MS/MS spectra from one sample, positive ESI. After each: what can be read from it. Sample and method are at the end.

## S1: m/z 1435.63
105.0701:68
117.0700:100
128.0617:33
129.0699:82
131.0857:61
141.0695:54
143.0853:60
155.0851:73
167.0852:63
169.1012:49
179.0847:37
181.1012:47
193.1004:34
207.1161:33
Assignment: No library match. No formula scored well. Low-mass fragments fit 169.1012 C13H13+, 155.0851 C12H11+, 143.0853 C11H11+, 141.0695 C11H9+, 131.0857 C10H11+, 129.0699 C10H9+, 117.0700 C9H9+, 105.0701 C8H9+. tR 468 s.

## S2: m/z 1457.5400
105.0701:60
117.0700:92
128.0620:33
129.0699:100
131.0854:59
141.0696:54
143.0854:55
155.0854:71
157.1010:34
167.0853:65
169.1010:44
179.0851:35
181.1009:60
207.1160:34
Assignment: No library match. No formula scored well. Low-mass fragments fit 169.1010 C13H13+, 157.1010 C12H13+, 155.0854 C12H11+, 143.0854 C11H11+, 141.0696 C11H9+, 131.0854 C10H11+, 129.0699 C10H9+, 117.0700 C9H9+, 105.0701 C8H9+. tR 467 s.

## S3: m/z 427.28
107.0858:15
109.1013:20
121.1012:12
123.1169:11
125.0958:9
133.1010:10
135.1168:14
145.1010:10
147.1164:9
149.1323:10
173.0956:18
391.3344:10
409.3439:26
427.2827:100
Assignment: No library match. No formula scored well. Low-mass fragments fit 149.1323 C11H17+, 147.1164 C11H15+, 145.1010 C11H13+, 135.1168 C10H15+, 133.1010 C10H13+, 125.0958 C8H13O+, 123.1169 C9H15+, 109.1013 C8H13+, 107.0858 C8H11+. tR 467 s.

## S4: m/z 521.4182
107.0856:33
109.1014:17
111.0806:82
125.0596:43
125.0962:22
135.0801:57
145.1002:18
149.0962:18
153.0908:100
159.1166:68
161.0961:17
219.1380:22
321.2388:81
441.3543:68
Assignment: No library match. No formula scored well. Low-mass fragments fit 159.1166 C12H15+, 149.0962 C10H13O+, 135.0801 C9H11O+, 125.0962 C8H13O+, 125.0596 C7H9O2+, 111.0806 C7H11O+, 109.1014 C8H13+, 107.0856 C8H11+. tR 471 s.

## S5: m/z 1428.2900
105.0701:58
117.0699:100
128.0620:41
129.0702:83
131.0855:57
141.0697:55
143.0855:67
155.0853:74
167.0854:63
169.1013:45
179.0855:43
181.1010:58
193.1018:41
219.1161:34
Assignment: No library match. No formula scored well. Low-mass fragments fit 169.1013 C13H13+, 155.0853 C12H11+, 143.0855 C11H11+, 141.0697 C11H9+, 131.0855 C10H11+, 129.0702 C10H9+, 117.0699 C9H9+, 105.0701 C8H9+. tR 470 s.

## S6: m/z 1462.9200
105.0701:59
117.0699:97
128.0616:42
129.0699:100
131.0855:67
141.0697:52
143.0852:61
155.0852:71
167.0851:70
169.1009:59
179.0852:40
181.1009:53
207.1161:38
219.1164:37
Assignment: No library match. No formula scored well. Low-mass fragments fit 169.1009 C13H13+, 155.0852 C12H11+, 143.0852 C11H11+, 141.0697 C11H9+, 131.0855 C10H11+, 129.0699 C10H9+, 117.0699 C9H9+, 105.0701 C8H9+. tR 468 s.

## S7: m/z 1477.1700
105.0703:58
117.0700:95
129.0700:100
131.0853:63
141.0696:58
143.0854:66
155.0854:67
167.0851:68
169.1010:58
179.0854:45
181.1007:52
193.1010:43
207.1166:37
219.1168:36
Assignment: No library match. No formula scored well. Low-mass fragments fit 169.1010 C13H13+, 155.0854 C12H11+, 143.0854 C11H11+, 141.0696 C11H9+, 131.0853 C10H11+, 129.0700 C10H9+, 117.0700 C9H9+, 105.0703 C8H9+. tR 467 s.

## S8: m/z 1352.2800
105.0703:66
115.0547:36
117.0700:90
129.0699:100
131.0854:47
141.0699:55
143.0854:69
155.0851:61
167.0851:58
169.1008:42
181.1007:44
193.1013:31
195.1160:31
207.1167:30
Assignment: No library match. No formula scored well. Low-mass fragments fit 169.1008 C13H13+, 155.0851 C12H11+, 143.0854 C11H11+, 141.0699 C11H9+, 131.0854 C10H11+, 129.0699 C10H9+, 117.0700 C9H9+, 115.0547 C9H7+, 105.0703 C8H9+. tR 467 s.

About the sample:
Listed for the study as a whole: Homo sapiens, Felis catus
Mass spectrometer: qExactive
Run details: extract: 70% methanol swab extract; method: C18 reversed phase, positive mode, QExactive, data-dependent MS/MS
Project: Fermentation Festival Samples GNPS
